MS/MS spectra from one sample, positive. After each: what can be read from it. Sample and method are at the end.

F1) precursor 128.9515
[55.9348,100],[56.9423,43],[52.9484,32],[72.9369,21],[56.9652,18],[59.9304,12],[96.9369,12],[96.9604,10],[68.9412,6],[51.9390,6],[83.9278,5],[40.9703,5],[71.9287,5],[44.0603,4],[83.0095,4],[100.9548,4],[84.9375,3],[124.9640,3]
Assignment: Reads as inorganic or metal-containing ion.

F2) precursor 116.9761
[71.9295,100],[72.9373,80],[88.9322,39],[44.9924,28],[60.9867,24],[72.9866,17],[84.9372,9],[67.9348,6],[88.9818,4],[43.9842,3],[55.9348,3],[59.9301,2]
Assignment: Reads as inorganic or metal-containing ion.

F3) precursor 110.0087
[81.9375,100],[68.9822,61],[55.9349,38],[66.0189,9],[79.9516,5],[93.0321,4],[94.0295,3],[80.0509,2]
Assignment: Reads as inorganic or metal-containing ion.

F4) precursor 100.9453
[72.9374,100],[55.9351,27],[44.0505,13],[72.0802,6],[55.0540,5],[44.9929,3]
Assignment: Reads as inorganic or metal-containing ion.

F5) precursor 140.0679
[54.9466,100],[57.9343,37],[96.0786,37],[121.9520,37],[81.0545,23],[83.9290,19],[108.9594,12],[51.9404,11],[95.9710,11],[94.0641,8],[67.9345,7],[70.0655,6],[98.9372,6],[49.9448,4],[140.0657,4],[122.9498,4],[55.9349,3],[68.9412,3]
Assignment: Mass differences fit CO2 to 96.0786. Fragments with one fitting formula: 94.0641 C6H8N+, 70.0655 C4H8N+. No confident formula. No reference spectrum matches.

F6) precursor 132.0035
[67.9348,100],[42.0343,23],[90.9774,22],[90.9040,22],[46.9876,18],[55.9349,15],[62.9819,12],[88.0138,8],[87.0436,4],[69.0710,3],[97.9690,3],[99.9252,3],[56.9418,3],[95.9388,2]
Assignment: Reads as inorganic or metal-containing ion.

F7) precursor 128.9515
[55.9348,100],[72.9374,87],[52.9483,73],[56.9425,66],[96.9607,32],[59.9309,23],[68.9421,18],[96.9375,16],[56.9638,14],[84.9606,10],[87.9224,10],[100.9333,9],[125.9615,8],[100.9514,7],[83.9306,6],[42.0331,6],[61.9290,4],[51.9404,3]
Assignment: Reads as inorganic or metal-containing ion.

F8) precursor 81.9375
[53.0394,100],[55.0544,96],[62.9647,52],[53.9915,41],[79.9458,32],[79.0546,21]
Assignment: No confident formula. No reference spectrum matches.

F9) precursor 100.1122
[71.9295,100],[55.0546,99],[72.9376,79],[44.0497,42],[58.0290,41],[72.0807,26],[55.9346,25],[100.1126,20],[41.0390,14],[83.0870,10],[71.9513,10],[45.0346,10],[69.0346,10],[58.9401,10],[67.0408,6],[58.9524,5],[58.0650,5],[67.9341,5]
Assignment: Likely formula C6H13N ([M+H]+, ion C6H14N+).

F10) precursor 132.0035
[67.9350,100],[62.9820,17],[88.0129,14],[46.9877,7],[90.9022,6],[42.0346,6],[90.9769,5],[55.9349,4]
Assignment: Reads as inorganic or metal-containing ion.

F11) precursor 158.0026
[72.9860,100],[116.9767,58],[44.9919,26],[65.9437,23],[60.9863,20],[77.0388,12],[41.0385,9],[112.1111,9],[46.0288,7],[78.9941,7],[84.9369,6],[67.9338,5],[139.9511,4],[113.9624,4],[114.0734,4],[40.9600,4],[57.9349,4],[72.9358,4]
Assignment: Reads as inorganic or metal-containing ion.

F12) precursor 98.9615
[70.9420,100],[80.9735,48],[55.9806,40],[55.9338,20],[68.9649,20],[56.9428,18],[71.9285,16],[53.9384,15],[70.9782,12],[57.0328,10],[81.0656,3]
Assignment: Reads as inorganic or metal-containing ion.

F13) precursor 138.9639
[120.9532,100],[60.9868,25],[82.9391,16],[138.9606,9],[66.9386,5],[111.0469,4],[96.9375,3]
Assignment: Reads as inorganic or metal-containing ion.

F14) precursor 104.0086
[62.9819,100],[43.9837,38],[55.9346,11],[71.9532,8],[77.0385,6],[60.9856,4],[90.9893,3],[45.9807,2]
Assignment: Reads as inorganic or metal-containing ion.

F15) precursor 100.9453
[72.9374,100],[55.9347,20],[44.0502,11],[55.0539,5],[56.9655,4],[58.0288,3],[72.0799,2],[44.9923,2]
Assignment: Reads as inorganic or metal-containing ion.

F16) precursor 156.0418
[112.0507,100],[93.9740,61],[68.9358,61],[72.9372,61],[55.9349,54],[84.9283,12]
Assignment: Ion formula probably C3H11NO4P+. Some main peaks are unassigned, so the spectrum may be mixed.

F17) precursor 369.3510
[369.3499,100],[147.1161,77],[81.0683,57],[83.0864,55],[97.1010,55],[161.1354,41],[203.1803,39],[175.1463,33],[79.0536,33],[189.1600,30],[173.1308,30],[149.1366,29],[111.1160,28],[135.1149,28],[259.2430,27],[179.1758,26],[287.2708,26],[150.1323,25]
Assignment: Fragments with one fitting formula: 147.1161 C11H15+, 111.1160 C8H15+, 97.1010 C7H13+, 79.0536 C6H7+. No confident formula. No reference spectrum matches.

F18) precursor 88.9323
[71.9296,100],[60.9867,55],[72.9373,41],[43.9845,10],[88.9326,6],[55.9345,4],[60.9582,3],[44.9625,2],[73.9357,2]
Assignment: Reads as inorganic or metal-containing ion.

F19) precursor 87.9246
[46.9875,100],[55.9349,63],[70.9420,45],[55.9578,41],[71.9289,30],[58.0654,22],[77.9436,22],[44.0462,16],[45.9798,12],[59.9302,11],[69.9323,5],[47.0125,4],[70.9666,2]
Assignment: Reads as inorganic or metal-containing ion.

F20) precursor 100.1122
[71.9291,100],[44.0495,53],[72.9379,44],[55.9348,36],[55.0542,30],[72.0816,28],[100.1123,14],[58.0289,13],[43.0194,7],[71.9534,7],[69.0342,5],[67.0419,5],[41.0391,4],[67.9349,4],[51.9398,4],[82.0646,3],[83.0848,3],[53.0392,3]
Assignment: Likely formula C6H13N ([M+H]+, ion C6H14N+). Some main peaks are unassigned, so the spectrum may be mixed.

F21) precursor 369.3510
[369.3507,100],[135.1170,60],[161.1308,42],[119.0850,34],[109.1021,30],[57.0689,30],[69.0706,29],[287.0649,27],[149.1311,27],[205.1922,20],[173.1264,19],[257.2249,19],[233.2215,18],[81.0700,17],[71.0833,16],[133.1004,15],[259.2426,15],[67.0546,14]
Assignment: Fragments with one fitting formula: 135.1170 C10H15+, 133.1004 C10H13+, 119.0850 C9H11+, 81.0700 C6H9+, 69.0706 C5H9+, 67.0546 C5H7+, 57.0689 C4H9+. No confident formula. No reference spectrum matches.

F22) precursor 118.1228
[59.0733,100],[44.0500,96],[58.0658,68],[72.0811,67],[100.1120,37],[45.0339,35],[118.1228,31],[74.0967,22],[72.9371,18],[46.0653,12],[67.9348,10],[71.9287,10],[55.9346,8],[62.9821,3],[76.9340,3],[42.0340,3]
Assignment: Likely N,N-Diethylethanolamine, CCN(CC)CCO (C6H15NO, [M+H]+). Class: Organonitrogen compounds.
Structure candidates for C6H15NO [M+H]+, most likely first: N,N-Diethylethanolamine, CCN(CC)CCO 0.79; none of these 0.21
Assigned peaks: m/z 44.0500 C2H6N+; m/z 45.0339 C2H5O+; m/z 46.0653 C2H8N+; m/z 58.0658 C3H8N+; m/z 72.0811 C4H10N+; m/z 74.0967 C4H12N+; m/z 100.1120 C6H14N+; m/z 118.1228 C6H16NO+ (precursor)

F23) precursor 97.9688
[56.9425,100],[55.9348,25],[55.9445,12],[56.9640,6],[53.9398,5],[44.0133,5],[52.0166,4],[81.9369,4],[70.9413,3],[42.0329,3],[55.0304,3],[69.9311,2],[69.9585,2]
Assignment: Reads as inorganic or metal-containing ion.

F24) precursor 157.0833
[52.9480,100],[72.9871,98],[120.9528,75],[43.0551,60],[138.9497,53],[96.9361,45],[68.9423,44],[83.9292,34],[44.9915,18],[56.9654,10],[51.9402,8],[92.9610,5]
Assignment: Reads as inorganic or metal-containing ion.

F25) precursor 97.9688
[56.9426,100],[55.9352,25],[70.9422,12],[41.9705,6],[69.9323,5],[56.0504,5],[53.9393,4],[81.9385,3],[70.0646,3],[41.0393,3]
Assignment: Reads as inorganic or metal-containing ion.

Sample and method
Sample origin: Homo sapiens
Instrument: 6545 Q-TOF LC/MS
Study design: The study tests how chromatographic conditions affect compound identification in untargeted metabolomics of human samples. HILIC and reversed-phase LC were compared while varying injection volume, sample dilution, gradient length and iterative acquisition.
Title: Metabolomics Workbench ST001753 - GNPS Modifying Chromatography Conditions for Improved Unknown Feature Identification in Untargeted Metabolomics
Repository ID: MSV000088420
